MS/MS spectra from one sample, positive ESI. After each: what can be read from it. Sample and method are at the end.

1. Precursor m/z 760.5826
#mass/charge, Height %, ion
86.104, 6, 
164.013, 6, 
184.073, 100, 
185.075, 13, 
216.932, 6, 
239.234, 6, 
334.200, 5, C19H28NO4+
581.954, 5, 
757.584, 17, 
758.593, 8, 
Probably PC 34:1, C42H82NO8P, as [M+H]+. (p = 0.74). Eluted at 12.1 min.

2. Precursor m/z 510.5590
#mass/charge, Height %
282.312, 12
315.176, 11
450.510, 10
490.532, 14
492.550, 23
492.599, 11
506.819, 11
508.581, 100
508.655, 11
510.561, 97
Neutral losses: H2O to 492.550. Formula: undetermined. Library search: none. Eluted at 12.8 min.

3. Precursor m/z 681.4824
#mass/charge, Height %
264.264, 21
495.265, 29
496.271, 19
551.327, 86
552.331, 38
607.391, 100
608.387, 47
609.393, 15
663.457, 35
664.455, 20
Best ion formula, uncertain: C42H67NO4P+. What was isolated is the M+1 isotope of that ion. (p = 0.74). Eluted at 12.9 min.

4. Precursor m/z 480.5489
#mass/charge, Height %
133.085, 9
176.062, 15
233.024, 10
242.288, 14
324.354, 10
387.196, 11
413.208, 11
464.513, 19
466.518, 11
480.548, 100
Best ion formula, uncertain: C33H70N+. Eluted at 13.0 min.

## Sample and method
Study organism: Homo sapiens
Acquired on: maXis
Preparation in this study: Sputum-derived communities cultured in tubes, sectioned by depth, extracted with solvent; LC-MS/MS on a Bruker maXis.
Sample: treatment: tobramycin; material: sputum culture section
Project: 3D WinCF Tubes
Tags: cystic fibrosis
